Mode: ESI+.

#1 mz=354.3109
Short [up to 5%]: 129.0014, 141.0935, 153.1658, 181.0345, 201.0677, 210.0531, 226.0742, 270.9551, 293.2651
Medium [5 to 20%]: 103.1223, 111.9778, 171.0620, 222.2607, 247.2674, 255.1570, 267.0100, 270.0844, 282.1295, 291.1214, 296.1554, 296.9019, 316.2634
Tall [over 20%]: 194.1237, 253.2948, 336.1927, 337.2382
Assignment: Best ion formula, uncertain: C20H40N3O2+. A better scan would help confirm this. Some main peaks are unassigned, so the spectrum may be mixed. tR 4.9 min.

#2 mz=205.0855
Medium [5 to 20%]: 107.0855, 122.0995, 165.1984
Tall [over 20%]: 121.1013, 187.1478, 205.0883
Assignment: Best ion formula, uncertain: C12H13O3+. A better scan would help confirm this. tR 5.2 min.

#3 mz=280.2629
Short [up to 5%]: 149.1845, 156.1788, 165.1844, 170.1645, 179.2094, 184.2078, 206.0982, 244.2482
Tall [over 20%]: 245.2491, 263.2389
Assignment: The ion is C18H34NO+. A better scan would help confirm this. tR 5.2 min.

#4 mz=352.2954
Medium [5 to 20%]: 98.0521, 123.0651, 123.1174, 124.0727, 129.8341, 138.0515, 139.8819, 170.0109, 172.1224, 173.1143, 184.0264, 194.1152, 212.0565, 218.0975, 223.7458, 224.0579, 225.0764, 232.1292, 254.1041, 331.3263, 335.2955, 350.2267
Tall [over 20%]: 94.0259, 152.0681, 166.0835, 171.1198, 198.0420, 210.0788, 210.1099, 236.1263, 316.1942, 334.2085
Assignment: Best ion formula, uncertain: C20H38N3O2+. A better scan would help confirm this. tR 5.0 min.

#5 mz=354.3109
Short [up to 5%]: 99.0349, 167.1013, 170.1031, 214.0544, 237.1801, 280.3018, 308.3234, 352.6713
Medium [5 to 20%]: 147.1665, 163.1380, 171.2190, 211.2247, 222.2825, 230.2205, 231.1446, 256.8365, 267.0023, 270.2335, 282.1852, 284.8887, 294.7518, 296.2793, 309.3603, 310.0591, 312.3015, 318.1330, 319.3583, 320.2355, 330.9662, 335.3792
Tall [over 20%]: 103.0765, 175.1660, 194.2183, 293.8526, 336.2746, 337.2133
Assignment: Likely siloxane background ion. A better scan would help confirm this. tR 4.5 min.

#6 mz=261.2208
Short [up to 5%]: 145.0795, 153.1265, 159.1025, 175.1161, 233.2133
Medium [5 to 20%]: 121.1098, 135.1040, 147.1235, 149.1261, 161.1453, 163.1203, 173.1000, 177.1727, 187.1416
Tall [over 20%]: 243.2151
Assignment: The ion is C18H29O+. A better scan would help confirm this. Some main peaks are unassigned, so the spectrum may be mixed. tR 5.0 min.

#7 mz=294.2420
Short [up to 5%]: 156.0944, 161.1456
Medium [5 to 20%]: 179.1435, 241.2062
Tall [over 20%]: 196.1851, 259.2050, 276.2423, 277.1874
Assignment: Best ion formula, uncertain: C18H32NO2+. Some main peaks are unassigned, so the spectrum may be mixed. tR 4.9 min.

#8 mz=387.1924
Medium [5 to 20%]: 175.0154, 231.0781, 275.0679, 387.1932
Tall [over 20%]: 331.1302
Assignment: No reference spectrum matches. Ranked ion formulas (unconfirmed): C19H32O6P+ 0.37. Precursor loses C4H8 to 331.1302. tR 4.6 min.

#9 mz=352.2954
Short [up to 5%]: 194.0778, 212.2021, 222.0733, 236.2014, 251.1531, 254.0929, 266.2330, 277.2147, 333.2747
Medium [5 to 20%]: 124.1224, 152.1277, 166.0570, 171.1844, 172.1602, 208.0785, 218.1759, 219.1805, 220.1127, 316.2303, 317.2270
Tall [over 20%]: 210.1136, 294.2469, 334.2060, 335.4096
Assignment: Best ion formula, uncertain: C20H38N3O2+. A better scan would help confirm this. Some main peaks are unassigned, so the spectrum may be mixed. tR 5.0 min.

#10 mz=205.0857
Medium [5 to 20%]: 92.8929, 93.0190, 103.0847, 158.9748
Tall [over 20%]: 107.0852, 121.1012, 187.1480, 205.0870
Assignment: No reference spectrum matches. No confident formula. Small ions: 107.0852 C8H11+. tR 5.0 min.

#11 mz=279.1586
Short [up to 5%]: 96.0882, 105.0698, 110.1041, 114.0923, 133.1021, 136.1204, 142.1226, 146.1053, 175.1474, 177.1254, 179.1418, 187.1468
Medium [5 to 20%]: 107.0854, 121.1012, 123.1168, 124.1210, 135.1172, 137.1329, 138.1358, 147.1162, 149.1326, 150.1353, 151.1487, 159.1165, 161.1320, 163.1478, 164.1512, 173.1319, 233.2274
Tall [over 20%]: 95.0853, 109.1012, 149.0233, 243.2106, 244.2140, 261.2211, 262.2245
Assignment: Ion C16H23O4+, likely [M+H]+ of C16H22O4; structure open. tR 4.7 min.

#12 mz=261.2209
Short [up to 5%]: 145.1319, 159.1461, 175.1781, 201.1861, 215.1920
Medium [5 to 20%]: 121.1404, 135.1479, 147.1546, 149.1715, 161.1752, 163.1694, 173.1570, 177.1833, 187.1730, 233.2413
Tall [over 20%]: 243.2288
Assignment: Best ion formula, uncertain: C18H29O+. A better scan would help confirm this. Some main peaks are unassigned, so the spectrum may be mixed. tR 5.2 min.

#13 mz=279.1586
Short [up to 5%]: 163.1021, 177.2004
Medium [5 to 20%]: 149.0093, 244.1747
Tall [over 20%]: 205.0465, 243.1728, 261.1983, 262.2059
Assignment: The ion is C16H23O4+. A better scan would help confirm this. Some main peaks are unassigned, so the spectrum may be mixed. tR 4.7 min.

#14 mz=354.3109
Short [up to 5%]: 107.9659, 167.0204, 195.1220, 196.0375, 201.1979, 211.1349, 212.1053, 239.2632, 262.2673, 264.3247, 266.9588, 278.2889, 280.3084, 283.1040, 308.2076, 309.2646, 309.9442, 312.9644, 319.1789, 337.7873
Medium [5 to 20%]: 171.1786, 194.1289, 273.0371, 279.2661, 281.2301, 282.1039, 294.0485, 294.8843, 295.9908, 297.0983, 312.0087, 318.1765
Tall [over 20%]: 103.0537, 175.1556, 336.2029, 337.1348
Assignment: Likely siloxane background ion. A better scan would help confirm this. tR 4.7 min.

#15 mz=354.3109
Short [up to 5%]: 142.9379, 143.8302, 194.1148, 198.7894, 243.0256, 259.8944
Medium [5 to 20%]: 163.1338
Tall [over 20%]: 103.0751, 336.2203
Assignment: Likely siloxane background ion. A better scan would help confirm this. tR 4.6 min.

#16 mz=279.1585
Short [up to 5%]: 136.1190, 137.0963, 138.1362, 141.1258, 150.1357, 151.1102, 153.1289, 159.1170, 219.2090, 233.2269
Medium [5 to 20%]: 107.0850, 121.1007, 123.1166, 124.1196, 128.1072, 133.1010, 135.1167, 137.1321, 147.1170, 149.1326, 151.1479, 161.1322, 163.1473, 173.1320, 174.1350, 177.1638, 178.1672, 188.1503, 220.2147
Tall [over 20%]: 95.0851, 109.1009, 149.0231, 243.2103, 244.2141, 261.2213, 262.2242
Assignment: Ion C16H23O4+, likely [M+H]+ of C16H22O4; structure open. Class: Benzene and substituted derivatives. tR 4.6 min.
Annotated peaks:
  177.1638: C13H21+
  173.1320: C13H17+
  163.1473: C12H19+
  161.1322: C12H17+
  159.1170: C12H15+
  151.1479: C11H19+
  149.1326: C11H17+
  149.0231: C8H5O3+
  147.1170: C11H15+
  137.1321: C10H17+
  137.0963: C9H13O+
  135.1167: C10H15+
  133.1010: C10H13+
  123.1166: C9H15+
  121.1007: C9H13+
  109.1009: C8H13+
  107.0850: C8H11+
  95.0851: C7H11+
Candidates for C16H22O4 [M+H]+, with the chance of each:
  Dibutyl phthalate, CCCCOC(=O)c1ccccc1C(=O)OCCCC: 0.14
  Diisobutyl phthalate, CC(C)COC(=O)c1ccccc1C(=O)OCC(C)C: 0.11
  MEHP, CCCCC(CC)COC(=O)c1ccccc1C(=O)O: 0.04
  Octyl hydrogen phthalate, CCCCCCCCOC(=O)c1ccccc1C(=O)O: 0.03
  not listed: 0.68

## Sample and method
Source: Homo sapiens
This injection: extract: modified Folch chloroform/methanol; method: LC-MS positive mode, Orbitrap Velos, CSH column; material: plasma
Title: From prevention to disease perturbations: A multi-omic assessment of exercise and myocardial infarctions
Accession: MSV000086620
